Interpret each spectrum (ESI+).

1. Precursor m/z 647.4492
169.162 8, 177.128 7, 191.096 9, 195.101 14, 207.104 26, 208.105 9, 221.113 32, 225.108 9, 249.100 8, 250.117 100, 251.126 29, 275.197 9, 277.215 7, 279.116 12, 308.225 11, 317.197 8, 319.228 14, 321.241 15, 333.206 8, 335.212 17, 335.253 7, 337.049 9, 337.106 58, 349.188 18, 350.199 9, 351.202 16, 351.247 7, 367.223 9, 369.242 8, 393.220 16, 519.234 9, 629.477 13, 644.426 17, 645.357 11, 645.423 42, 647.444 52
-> Ion C36H64NaO8+, likely [M+Na]+ of C36H64O8; structure open. This scan alone may not settle the call. Estimated probability 0.83. tR 456 s.
Peaks: 177.128 C12H17O+; 221.113 C11H18NaO3+; 225.108 C10H18NaO4+; 275.197 C16H28NaO2+; 335.253 C19H36NaO3+; 349.188 C16H29O8+; 351.202 C16H31O8+; 369.242 C22H34NaO3+; 647.444 precursor

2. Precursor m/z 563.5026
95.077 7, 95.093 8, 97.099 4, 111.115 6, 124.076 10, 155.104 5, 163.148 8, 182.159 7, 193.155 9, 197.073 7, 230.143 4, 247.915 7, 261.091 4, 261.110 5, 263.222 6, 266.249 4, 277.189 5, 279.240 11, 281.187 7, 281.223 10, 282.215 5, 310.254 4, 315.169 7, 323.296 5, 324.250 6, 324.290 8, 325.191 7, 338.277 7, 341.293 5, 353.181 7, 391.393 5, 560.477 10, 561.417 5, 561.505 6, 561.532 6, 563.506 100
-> Best ion formula, uncertain: C36H67O4+. This scan alone may not settle the call. tR 567 s.

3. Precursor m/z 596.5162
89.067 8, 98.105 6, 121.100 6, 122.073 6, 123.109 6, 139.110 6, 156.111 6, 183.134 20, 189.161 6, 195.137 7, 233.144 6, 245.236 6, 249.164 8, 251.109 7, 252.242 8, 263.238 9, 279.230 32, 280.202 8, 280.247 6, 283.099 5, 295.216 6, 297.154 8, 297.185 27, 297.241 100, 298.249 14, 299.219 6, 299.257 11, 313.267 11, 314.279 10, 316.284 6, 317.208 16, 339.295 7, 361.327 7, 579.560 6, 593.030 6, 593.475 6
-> Best ion formula, uncertain: C36H70NO5+. tR 570 s.
Peaks: 121.100 C9H13+; 139.110 C9H15O+; 195.137 C12H19O2+; 249.164 C19H21+; 263.238 C18H31O+; 279.230 C18H31O2+; 297.241 C18H33O3+; 299.219 C17H31O4+; 299.257 C18H35O3+; 316.284 C18H38NO3+; 317.208 C20H29O3+

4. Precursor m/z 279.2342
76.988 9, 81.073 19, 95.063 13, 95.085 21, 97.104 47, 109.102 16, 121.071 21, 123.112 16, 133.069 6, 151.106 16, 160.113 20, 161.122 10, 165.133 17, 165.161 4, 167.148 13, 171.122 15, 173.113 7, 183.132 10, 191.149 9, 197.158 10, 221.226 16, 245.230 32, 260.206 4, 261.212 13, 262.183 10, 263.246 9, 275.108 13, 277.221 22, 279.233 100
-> Best ion formula, uncertain: C18H31O2+. This scan alone may not settle the call. Some main peaks are unassigned, so the spectrum may be mixed. tR 485 s.

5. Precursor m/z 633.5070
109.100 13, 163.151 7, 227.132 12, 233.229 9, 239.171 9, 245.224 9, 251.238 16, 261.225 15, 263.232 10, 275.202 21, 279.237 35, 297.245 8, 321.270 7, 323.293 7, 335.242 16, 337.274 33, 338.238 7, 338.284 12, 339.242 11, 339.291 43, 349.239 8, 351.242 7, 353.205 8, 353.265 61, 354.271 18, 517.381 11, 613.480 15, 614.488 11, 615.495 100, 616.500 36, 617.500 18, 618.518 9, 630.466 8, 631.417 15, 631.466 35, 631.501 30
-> Best ion formula, uncertain: C39H69O6+. Estimated probability 0.71. tR 516 s.
Peaks: 109.100 C8H13+; 245.224 C18H29+; 251.238 C17H31O+; 275.202 C18H27O2+; 297.245 C18H33O3+; 323.293 C21H39O2+; 335.242 C17H35O6+; 337.274 C21H37O3+; 339.291 C21H39O3+; 349.239 C21H33O4+; 353.265 C21H37O4+; 615.495 C39H67O5+

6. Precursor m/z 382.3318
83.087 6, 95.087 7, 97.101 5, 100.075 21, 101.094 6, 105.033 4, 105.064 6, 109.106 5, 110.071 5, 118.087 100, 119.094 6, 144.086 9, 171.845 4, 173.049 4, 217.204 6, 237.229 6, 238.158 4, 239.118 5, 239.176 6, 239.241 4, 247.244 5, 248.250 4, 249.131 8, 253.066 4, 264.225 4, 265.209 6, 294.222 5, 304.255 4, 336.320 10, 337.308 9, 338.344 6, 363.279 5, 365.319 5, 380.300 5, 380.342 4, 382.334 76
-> A weak lead: FA 18:1 amide of valine, C23H43NO3, [M+H]+. Estimated probability 0.57. tR 450 s.
Peaks: 83.087 C6H11+; 95.087 C7H11+; 97.101 C7H13+; 100.075 C5H10NO+; 118.087 C5H12NO2+; 247.244 C18H31+; 337.308 C22H41O2+; 338.344 C22H44NO+; 382.334 precursor

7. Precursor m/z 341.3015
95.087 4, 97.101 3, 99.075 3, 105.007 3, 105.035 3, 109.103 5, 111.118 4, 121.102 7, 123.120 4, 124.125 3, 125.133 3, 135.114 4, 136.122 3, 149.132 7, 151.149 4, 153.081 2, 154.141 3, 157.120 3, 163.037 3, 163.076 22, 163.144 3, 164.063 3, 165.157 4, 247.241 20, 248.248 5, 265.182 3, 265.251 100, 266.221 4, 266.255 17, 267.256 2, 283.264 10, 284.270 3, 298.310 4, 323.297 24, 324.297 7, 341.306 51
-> Ion C21H41O3+, likely [M+H]+ of C21H40O3; structure open. Likely class: Fatty Acyls. Estimated probability 0.91. tR 477 s.
Peaks: 95.087 C7H11+; 111.118 C8H15+; 121.102 C9H13+; 149.132 C11H17+; 247.241 C18H31+; 265.251 C18H33O+; 283.264 C18H35O2+; 323.297 C21H39O2+; 341.306 precursor

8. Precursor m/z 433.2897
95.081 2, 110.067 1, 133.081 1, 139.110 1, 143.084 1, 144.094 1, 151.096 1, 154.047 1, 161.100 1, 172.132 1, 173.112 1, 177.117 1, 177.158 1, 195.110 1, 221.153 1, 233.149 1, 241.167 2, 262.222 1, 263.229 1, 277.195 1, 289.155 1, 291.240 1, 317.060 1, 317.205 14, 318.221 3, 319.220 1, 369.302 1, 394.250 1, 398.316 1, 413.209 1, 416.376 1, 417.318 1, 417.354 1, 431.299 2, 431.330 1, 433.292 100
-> Best ion formula, uncertain: C24H42NaO5+. This ion alone may not settle the call. tR 432 s.

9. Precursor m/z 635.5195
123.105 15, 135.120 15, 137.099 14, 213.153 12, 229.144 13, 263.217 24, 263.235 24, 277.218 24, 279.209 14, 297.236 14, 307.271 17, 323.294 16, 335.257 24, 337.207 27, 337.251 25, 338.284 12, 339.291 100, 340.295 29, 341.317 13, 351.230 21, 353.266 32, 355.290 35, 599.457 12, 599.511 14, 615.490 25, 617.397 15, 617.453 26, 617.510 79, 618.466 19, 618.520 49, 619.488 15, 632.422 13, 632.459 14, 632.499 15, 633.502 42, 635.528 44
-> Best ion formula, uncertain: C39H71O6+. This scan alone may not settle the call. tR 530 s.

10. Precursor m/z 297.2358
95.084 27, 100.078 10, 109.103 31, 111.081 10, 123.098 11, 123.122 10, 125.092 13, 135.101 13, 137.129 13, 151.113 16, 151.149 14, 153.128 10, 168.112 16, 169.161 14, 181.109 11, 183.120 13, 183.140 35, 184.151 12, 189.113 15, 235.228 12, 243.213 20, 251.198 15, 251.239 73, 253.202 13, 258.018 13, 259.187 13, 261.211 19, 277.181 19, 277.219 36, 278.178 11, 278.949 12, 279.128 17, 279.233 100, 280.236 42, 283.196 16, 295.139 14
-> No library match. No formula scored well. By mass alone: 151.149 C11H19+, 135.101 C6H15O3+, 109.103 C8H13+. tR 541 s.

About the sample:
Organism or sample type: Homo sapiens
Acquired on: maXis
Study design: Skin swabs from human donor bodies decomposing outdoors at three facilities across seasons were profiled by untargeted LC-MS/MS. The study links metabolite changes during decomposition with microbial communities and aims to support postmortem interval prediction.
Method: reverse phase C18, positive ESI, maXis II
Treatment: decomposition of donor body outdoors
Clinical group: deceased
Extract: 80% methanol
Material: skin swab
Project: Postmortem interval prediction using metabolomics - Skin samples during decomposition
